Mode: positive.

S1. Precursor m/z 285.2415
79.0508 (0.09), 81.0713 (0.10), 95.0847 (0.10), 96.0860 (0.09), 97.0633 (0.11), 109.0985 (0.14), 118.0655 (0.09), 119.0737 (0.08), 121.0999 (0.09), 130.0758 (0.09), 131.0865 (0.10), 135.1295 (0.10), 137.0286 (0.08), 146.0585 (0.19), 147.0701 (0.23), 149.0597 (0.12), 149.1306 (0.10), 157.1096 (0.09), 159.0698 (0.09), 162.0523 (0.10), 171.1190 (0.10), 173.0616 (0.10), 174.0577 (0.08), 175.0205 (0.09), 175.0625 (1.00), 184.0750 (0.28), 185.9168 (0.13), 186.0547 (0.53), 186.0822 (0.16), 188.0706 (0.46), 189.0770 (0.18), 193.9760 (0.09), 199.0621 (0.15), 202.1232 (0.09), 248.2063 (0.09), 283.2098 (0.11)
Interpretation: No annotation. Retention 7.3 min.

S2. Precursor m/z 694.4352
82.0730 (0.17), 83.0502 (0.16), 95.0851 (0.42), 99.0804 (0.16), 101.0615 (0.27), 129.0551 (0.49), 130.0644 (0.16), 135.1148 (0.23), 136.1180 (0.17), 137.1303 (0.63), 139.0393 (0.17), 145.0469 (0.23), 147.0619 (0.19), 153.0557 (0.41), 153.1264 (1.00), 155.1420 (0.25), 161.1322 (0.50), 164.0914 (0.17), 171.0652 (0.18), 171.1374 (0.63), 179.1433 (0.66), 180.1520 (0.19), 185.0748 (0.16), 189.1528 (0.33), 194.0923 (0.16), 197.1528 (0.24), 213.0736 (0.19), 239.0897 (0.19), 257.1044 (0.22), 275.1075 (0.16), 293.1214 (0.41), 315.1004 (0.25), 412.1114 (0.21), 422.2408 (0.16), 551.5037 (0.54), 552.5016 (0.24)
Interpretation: Best ion formula, uncertain: C34H64NO13+. Retention 7.4 min.
Peaks:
422.2408 = C19H36NO9+
315.1004 = C21H15O3+
293.1214 = C12H21O8+
275.1075 = C19H15O2+
257.1044 = C15H15NO3+•
239.0897 = C12H15O5+
197.1528 = C12H21O2+
194.0923 = C11H14O3+•
179.1433 = C12H19O+
171.1374 = C10H19O2+
171.0652 = C8H11O4+
164.0914 = C6H14NO4+
161.1322 = C12H17+
155.1420 = C10H19O+
153.1264 = C10H17O+
139.0393 = C7H7O3+
129.0551 = C6H9O3+
99.0804 = C6H11O+
95.0851 = C7H11+
83.0502 = C5H7O+

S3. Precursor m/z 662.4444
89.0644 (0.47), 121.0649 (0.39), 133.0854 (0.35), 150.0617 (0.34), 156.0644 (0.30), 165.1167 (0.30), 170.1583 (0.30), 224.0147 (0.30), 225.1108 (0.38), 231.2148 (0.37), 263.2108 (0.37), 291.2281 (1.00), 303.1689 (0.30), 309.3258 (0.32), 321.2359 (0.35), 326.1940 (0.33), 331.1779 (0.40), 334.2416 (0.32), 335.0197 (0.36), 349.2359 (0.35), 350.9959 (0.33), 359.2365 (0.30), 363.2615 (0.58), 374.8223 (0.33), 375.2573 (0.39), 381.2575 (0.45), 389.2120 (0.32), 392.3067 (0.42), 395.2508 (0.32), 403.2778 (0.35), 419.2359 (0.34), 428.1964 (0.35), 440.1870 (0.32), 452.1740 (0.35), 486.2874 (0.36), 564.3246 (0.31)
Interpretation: Best ion formula, uncertain: C34H64NO11+. This spectrum alone may not be enough to confirm it. Retention 8.0 min.

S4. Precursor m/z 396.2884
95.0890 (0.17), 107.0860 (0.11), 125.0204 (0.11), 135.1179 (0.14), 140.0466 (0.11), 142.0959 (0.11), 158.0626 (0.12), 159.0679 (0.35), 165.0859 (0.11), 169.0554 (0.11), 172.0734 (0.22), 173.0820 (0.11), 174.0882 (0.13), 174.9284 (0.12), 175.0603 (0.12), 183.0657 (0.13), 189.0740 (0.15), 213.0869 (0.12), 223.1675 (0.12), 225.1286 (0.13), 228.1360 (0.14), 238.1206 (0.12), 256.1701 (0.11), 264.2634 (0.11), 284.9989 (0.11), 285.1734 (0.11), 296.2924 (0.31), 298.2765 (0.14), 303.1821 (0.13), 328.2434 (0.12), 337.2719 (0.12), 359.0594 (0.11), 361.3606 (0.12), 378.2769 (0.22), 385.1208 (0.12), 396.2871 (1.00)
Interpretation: Best ion formula, uncertain: C26H38NO2+. This scan alone may not settle the call. Some main peaks are unassigned, so the spectrum may be mixed. Retention 8.2 min.

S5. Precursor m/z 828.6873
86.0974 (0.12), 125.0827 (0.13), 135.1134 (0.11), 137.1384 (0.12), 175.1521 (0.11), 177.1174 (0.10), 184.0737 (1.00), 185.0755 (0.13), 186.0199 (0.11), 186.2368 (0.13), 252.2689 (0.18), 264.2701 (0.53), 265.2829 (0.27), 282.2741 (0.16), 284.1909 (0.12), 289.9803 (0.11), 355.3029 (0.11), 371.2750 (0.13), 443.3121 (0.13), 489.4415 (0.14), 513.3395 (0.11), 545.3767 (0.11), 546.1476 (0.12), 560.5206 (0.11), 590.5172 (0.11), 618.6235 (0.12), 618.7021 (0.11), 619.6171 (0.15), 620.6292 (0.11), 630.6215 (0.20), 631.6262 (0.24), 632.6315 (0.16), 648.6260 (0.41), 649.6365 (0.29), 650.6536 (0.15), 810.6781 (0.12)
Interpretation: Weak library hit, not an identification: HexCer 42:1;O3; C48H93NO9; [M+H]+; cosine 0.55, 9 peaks. Losses from the precursor: H2O to 810.6781, C6H12O6 to 648.6260. By mass alone: 86.0974 C5H12N+. Retention 10.3 min.

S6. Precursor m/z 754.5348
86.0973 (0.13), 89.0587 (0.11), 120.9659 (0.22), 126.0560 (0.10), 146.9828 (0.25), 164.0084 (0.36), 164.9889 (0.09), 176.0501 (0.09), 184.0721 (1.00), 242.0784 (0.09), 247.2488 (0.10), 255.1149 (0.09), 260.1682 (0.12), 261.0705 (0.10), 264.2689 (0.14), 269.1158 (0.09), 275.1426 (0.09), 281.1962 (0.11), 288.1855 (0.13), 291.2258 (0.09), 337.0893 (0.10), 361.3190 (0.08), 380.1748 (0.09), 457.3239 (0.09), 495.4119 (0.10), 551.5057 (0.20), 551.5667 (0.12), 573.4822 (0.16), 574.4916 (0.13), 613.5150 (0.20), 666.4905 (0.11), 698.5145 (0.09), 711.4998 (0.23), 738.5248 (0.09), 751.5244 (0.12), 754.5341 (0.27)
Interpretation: Best ion formula, uncertain: C40H78NNaO8P+. Another ion of the same compound would help confirm this. Retention 10.6 min.
Peaks:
754.5341 = C40H78NNaO8P+ (precursor)
698.5145 = C39H73NO7P+
613.5150 = C38H70NaO4+
275.1426 = C20H19O+
264.2689 = C18H34N+
164.0084 = C2H8NNaO4P+
146.9828 = C4H4O4P+
126.0560 = C6H8NO2+
86.0973 = C5H12N+

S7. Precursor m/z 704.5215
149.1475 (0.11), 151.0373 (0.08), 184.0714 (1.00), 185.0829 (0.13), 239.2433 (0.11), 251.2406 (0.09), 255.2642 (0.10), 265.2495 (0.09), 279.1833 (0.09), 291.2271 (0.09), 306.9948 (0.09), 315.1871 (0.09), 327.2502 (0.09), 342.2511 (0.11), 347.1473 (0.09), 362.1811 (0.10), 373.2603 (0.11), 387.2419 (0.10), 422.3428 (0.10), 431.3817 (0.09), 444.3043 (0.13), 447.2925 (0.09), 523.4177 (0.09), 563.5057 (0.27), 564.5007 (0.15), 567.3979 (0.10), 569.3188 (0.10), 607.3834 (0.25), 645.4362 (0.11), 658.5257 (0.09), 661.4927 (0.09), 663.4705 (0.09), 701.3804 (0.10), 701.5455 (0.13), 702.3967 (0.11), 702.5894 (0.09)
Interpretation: Best ion formula, uncertain: C38H75NO8P+. Retention 11.7 min.
Peaks:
567.3979 = C29H60O8P+
564.5007 = C35H66NO4+
563.5057 = C36H67O4+
444.3043 = C20H47NO7P+
327.2502 = C19H35O4+
185.0829 = C12H11NO+•
184.0714 = C9H12O4+•

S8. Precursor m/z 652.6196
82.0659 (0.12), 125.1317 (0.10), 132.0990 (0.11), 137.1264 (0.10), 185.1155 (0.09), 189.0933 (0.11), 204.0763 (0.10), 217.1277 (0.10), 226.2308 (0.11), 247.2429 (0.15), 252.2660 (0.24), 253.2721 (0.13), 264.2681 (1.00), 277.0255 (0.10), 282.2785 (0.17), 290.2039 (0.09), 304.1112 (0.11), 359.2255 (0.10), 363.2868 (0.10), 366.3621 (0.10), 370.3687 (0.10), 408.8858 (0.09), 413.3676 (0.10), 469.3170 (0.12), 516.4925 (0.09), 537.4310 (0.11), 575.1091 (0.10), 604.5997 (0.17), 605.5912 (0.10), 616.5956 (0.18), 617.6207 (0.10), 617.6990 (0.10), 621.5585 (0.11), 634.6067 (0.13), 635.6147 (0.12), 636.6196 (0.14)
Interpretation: Losses from the precursor: H2O to 634.6067, 2 H2O to 616.5956. By mass alone: 125.1317 C9H17+, 82.0659 C5H8N+. Retention 12.6 min.

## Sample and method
Sample origin: Pseudomonas aeruginosa
Mass spectrometer: maXis
Treatment: no bicarbonate (control)
Strain: PACF09
Title: Bicarbonate and Pseudomonas 3D
Keywords: 3D Microbial culture
